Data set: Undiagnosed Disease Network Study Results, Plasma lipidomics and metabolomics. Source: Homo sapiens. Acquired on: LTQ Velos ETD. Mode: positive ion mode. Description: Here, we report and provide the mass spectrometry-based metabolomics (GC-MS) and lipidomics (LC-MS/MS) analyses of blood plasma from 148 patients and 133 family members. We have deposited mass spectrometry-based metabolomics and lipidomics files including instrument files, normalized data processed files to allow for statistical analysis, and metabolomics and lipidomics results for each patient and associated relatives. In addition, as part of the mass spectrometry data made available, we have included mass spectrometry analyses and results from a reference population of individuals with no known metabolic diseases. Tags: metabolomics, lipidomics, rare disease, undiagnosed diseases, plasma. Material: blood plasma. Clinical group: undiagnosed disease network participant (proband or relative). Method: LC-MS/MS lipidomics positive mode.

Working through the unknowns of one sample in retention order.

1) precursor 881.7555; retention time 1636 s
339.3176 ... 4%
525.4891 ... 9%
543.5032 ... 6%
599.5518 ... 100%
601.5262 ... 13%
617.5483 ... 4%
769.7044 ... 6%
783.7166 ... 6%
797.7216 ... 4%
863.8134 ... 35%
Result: Best ion formula, uncertain: C57H101O6+. Much of the strong signal is not assigned to this ion.

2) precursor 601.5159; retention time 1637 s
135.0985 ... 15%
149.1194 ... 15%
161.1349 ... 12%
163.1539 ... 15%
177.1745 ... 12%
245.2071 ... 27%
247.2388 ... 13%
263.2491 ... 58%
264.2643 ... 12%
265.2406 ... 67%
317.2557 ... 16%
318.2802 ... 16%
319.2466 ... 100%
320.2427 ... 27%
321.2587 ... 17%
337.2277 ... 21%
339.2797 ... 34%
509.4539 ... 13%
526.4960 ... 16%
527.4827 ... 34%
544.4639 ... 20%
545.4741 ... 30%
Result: Best ion formula, uncertain: C39H69O4+. This scan alone may not settle the call.

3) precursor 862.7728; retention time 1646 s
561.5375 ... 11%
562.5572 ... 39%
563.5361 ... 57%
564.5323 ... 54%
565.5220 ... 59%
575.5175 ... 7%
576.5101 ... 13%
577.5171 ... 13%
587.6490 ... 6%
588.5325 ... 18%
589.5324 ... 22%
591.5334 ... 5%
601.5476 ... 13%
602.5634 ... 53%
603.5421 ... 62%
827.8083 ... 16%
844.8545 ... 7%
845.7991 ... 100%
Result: Ion formula C54H102NO6+; adduct and structure open. The selected precursor is its M+2 isotope peak.

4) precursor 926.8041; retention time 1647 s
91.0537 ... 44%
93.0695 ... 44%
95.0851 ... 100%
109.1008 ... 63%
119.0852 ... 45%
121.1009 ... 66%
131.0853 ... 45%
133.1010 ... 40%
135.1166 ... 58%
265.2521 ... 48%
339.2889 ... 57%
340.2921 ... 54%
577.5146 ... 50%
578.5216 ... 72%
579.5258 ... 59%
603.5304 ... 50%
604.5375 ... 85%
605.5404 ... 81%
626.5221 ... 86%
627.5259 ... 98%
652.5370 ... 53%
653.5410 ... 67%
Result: Best ion formula, uncertain: C59H106NO6+.

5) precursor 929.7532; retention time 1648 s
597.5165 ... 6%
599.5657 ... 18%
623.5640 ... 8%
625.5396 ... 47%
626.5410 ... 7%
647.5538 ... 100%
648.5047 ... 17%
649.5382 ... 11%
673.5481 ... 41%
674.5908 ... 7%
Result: Ion formula C59H102NaO6+; adduct and structure open. This scan alone may not settle the call.

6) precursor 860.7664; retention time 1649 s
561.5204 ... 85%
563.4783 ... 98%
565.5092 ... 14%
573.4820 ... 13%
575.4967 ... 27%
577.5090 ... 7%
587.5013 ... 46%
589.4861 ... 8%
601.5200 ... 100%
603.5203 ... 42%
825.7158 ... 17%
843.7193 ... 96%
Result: Ion formula C54H102NO6+; adduct and structure open.

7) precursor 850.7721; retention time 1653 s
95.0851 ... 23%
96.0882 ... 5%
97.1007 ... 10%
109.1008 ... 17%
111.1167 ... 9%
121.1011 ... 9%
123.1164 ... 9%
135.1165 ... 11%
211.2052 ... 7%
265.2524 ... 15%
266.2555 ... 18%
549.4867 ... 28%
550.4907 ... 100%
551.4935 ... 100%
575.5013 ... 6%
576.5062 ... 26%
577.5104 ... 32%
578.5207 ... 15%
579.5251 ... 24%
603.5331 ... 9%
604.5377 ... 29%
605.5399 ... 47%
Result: Best ion formula, uncertain: C53H102NO6+. The selected precursor is its M+2 isotope peak.

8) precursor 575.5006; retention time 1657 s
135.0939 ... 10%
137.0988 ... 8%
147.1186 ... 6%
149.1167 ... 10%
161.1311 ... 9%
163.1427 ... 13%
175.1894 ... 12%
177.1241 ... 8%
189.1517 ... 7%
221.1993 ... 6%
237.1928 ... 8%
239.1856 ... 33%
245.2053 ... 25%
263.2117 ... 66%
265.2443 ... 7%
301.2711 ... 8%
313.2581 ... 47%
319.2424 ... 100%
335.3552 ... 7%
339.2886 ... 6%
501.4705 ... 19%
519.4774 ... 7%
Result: Ion formula C37H67O4+; adduct and structure open. This scan alone may not settle the call. Much of the strong signal is not assigned to this ion.

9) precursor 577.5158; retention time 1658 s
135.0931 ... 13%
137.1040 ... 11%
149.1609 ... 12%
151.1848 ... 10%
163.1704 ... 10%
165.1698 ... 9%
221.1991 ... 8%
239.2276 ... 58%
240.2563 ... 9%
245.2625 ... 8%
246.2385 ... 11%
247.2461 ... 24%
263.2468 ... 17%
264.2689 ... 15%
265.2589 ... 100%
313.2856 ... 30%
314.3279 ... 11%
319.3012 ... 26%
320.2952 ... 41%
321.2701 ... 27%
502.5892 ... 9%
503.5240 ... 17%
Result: Best ion formula, uncertain: C37H69O4+. This scan alone may not settle the call.

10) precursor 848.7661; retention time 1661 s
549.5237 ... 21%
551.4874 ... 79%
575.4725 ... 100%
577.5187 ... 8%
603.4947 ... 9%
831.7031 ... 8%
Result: Best ion formula, uncertain: C53H102NO6+.

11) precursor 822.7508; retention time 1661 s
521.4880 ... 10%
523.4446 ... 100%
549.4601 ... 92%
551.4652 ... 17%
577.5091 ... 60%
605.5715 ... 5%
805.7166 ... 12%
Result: Best ion formula, uncertain: C51H100NO6+. Much of the strong signal is not assigned to this ion.

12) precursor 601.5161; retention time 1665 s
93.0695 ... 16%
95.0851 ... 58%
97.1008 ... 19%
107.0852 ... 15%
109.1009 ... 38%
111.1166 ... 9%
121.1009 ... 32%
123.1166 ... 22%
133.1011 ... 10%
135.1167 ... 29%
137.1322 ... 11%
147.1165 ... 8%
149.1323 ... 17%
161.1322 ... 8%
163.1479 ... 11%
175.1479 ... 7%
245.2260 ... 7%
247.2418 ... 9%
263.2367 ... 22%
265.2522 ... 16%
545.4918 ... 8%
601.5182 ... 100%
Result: Best ion formula, uncertain: C39H69O4+.

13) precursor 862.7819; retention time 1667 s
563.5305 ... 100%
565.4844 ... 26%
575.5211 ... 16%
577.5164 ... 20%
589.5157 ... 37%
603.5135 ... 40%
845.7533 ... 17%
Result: Best ion formula, uncertain: C54H104NO6+.

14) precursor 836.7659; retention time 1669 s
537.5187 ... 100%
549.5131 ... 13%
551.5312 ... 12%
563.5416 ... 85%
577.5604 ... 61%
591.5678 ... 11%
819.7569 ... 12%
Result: Best ion formula, uncertain: C52H102NO6+. This scan alone may not settle the call.

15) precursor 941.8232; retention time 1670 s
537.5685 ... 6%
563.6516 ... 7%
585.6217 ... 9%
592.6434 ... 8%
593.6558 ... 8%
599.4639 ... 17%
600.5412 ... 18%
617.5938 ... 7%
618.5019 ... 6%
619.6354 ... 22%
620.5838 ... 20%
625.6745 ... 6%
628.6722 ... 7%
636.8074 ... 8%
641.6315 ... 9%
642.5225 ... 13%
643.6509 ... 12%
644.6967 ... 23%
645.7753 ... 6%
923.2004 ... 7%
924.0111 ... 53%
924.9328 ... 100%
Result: Ion formula C59H109N2O6+; adduct and structure open. Another ion of the same compound would help confirm this.
